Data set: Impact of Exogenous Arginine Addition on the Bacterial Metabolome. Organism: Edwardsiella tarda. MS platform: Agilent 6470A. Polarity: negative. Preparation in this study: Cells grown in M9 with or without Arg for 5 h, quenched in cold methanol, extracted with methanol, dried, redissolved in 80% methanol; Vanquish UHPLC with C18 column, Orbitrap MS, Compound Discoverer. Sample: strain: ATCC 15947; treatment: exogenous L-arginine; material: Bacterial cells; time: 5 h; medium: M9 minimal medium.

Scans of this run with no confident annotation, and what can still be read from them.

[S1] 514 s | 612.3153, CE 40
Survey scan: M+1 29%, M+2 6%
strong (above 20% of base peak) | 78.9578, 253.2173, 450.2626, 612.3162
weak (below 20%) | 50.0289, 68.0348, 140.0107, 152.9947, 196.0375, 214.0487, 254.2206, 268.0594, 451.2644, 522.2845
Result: Ion formula probably C27H51NO12P-. Another ion of the same compound would help confirm this.

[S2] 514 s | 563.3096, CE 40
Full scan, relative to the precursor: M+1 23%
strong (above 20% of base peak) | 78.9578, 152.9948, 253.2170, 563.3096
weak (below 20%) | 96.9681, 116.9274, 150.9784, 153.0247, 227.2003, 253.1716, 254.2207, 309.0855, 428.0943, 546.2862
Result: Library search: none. Formula candidates: C25H49N4O6P2-, score 0.57. If right, neutral C25H50N4O6P2, [M-H]-.

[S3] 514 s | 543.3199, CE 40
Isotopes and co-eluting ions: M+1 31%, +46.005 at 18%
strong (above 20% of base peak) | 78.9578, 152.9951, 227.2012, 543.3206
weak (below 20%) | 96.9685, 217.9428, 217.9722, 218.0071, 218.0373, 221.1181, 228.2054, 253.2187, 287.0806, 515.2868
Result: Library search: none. Formula candidates: C27H48N2O7P-, score 0.61. If right, neutral C27H49N2O7P, [M-H]-.

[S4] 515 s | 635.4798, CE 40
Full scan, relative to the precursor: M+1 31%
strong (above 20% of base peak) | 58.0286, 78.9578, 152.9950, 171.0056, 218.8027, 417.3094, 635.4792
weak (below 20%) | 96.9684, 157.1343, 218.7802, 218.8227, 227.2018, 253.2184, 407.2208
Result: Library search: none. Formula: undetermined.

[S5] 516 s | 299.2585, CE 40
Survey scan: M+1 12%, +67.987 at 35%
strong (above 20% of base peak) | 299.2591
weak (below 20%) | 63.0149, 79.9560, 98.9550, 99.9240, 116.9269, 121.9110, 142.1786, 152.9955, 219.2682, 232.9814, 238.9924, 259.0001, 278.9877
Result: Ion formula probably C18H35O3-.

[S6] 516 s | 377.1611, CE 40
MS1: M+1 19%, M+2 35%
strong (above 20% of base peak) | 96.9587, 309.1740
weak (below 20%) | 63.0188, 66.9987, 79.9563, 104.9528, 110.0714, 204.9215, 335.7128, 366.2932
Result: Likely C12-ae1s (tentative), CCCCCCCCCCCCOCCOS(=O)(=O)O or a close isomer (C14H30O5S, [M-H+HCOONa]-). Class: Organic sulfuric acids and derivatives. Another ion of the same compound would help confirm this.

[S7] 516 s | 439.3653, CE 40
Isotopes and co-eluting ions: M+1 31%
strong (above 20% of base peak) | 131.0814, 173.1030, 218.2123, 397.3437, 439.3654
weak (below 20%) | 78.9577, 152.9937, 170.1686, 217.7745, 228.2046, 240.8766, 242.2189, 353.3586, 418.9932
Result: [M-H]- of C24H48N4O3; a weak lead is CCCCCCCCCCCCCCCCCC(=O)NC(CCCN=C(N)N)C(=O)O or something close to it.
Chance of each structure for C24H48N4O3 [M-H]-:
  CCCCCCCCCCCCCCCCCC(=O)NC(CCCN=C(N)N)C(=O)O, p=0.57
  other, p=0.43

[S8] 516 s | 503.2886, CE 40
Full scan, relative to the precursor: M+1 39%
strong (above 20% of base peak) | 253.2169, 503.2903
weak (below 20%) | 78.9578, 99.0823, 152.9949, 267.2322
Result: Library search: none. Formula candidates: C22H49O8P2-, score 0.17.
